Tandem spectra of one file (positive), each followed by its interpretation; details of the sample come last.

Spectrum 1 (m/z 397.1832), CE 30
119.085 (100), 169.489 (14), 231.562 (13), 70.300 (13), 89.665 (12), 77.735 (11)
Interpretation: Ion formula probably C18H30NaO8+. This ion alone may not settle the call. The spectrum may be mixed. Observed at 39 s.
Assigned peaks: m/z 119.085 C9H11+

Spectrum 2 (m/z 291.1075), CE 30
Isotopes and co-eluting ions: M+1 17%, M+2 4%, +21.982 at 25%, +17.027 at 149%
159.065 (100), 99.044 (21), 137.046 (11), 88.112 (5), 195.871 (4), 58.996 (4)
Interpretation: Ion formula C12H19O8+; adduct and structure open. This scan alone may not settle the call. Observed at 39 s.
Assigned peaks: m/z 99.044 C5H7O2+ loss of C7H12O6; m/z 159.065 C7H11O4+ loss of C5H8O4

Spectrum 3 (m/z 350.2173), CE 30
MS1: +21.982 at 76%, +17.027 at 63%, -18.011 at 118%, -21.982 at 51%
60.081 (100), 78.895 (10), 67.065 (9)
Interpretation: Ion formula probably C16H32NO7+. This scan alone may not settle the call. Observed at 40 s.
Assigned peaks: m/z 60.081 C3H10N+

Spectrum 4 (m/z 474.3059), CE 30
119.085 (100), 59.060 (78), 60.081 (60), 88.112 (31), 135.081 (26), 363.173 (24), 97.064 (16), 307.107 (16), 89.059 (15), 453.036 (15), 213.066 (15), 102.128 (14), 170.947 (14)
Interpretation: By mass alone: 135.081 C9H11O+, 119.085 C9H11+, 102.128 C6H16N+, 89.059 C4H9O2+, 88.112 C5H14N+, 60.081 C3H10N+, 59.060 C2H7N2+. Often a marker: 89.059 (polyethylene glycol unit); isomers are possible. The spectrum may be mixed. Observed at 39 s.

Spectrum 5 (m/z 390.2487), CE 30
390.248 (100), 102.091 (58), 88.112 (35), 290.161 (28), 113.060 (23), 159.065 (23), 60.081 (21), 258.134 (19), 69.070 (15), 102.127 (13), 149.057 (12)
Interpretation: Ion formula probably C19H36NO7+. This scan alone may not settle the call. The spectrum may be mixed. Observed at 39 s.
Assigned peaks: m/z 60.081 C3H10N+; m/z 69.070 C5H9+; m/z 88.112 C5H14N+; m/z 102.091 C5H12NO+; m/z 102.127 C6H16N+; m/z 113.060 C6H9O2+; m/z 159.065 C7H11O4+; m/z 390.248 C19H36NO7+ (precursor)

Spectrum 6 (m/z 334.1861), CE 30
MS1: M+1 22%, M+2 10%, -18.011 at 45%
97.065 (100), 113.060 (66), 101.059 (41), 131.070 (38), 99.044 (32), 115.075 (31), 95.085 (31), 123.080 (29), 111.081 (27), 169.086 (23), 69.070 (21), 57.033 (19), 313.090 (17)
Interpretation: Likely formula C15H24O7 ([M+NH4]+, ion C15H28NO7+). Observed at 39 s.
Assigned peaks: m/z 57.033 C3H5O+; m/z 69.070 C5H9+; m/z 95.085 C7H11+; m/z 97.065 C6H9O+; m/z 99.044 C5H7O2+; m/z 101.059 C5H9O2+; m/z 111.081 C7H11O+; m/z 113.060 C6H9O2+; m/z 115.075 C6H11O2+; m/z 123.080 C8H11O+; m/z 131.070 C6H11O3+; m/z 169.086 C9H13O3+ loss of C6H15NO4

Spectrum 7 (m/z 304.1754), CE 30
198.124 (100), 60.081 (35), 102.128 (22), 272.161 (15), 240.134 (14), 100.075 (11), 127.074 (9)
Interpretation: Ion formula probably C14H26NO6+. The spectrum may be mixed. Observed at 40 s.
Assigned peaks: m/z 60.081 C3H10N+; m/z 100.075 C5H10NO+; m/z 102.128 C6H16N+; m/z 127.074 C7H11O2+ loss of C7H15NO4

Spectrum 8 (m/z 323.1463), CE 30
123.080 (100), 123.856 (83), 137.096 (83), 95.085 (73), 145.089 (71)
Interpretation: Likely formula C15H24O6 ([M+Na]+, ion C15H24NaO6+). This ion alone may not settle the call. The spectrum may be mixed. Observed at 39 s.
Assigned peaks: m/z 95.085 C7H11+; m/z 123.080 C8H11O+; m/z 137.096 C9H13O+ loss of C6H11NaO5

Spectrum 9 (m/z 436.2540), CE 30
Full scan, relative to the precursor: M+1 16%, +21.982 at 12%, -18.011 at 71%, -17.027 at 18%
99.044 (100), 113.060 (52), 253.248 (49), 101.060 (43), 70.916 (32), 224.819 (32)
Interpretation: Ion formula probably C20H38NO9+. This scan alone may not settle the call. Observed at 39 s.
Assigned peaks: m/z 99.044 C5H7O2+; m/z 101.060 C5H9O2+; m/z 113.060 C6H9O2+

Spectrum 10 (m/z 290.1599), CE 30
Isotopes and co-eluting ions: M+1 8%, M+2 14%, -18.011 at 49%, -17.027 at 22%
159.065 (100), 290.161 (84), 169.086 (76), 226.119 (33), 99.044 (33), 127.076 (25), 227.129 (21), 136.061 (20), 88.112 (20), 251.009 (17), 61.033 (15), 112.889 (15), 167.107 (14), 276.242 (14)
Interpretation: Candidate ion formulas, none certain: C13H24NO6+, score 0.53. Top candidate: [M+H]+ of C13H23NO6. Assuming C13H24NO6+: main product ions: 169.086 C9H13O3+, 167.107 C10H15O2+, 159.065 C7H11O4+, 127.076 C7H11O2+, 99.044 C5H7O2+, 88.112 C5H14N+. Observed at 39 s.

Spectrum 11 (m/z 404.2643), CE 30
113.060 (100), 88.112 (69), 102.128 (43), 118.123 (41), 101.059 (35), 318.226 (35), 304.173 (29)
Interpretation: Ion formula probably C20H38NO7+. This scan alone may not settle the call. The spectrum may be mixed. Observed at 39 s.
Assigned peaks: m/z 88.112 C5H14N+; m/z 101.059 C5H9O2+; m/z 102.128 C6H16N+; m/z 113.060 C6H9O2+; m/z 118.123 C6H16NO+; m/z 318.226 C16H32NO5+ loss of C4H6O2

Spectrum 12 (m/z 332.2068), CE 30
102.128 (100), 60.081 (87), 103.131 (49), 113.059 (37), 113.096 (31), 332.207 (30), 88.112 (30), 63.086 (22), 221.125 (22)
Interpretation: Ion formula probably C16H30NO6+. This scan alone may not settle the call. The spectrum may be mixed. Observed at 40 s.
Assigned peaks: m/z 60.081 C3H10N+; m/z 88.112 C5H14N+; m/z 102.128 C6H16N+; m/z 113.059 C6H9O2+; m/z 113.096 C7H13O+; m/z 332.207 C16H30NO6+ (precursor)

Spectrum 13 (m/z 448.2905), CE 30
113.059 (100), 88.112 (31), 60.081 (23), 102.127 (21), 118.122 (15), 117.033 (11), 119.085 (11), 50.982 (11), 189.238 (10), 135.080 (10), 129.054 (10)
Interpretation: Candidate ion formulas, none certain: C22H42NO8+, score 0.89. Assuming C22H42NO8+: assigned ions: 135.080 C9H11O+, 129.054 C6H9O3+, 119.085 C9H11+, 117.033 C8H5O+, 113.059 C6H9O2+. The spectrum may be mixed. Observed at 40 s.

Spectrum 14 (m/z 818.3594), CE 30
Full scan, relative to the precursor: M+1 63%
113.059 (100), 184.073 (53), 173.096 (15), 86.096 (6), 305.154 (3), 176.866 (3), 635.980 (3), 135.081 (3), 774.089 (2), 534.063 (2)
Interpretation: By mass alone: 113.059 C6H9O2+, 86.096 C5H12N+. Observed at 40 s.

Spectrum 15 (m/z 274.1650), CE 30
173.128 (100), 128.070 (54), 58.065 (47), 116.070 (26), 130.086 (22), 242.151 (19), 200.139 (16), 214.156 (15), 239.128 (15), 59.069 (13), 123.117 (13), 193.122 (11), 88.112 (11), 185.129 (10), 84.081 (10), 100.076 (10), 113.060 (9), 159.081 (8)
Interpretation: Ion formula C13H24NO5+; adduct and structure open. This scan alone may not settle the call. The spectrum may be mixed. Observed at 39 s.
Assigned peaks: m/z 113.060 C6H9O2+ loss of C7H15NO3; m/z 123.117 C9H15+ loss of C4H9NO5; m/z 159.081 C11H11O+ loss of C2H13NO4; m/z 193.122 C12H17O2+ loss of CH7NO3; m/z 239.128 C13H19O4+ loss of H2O + NH3

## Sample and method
Sample origin: Caenorhabditis elegans
Instrument: Thermo Orbitrap ID-X Tribrid
Study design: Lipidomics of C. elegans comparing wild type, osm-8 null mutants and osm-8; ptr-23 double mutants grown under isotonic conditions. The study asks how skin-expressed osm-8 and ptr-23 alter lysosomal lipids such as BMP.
Sample: medium: NGM plates with OP50, 51 mM NaCl; genotype: osm-8(dr170) ptr-23(dr180) double mutant; time: day 1 adult; material: whole worms (day 1 adults); method: positive mode lipidomics, C18
Title: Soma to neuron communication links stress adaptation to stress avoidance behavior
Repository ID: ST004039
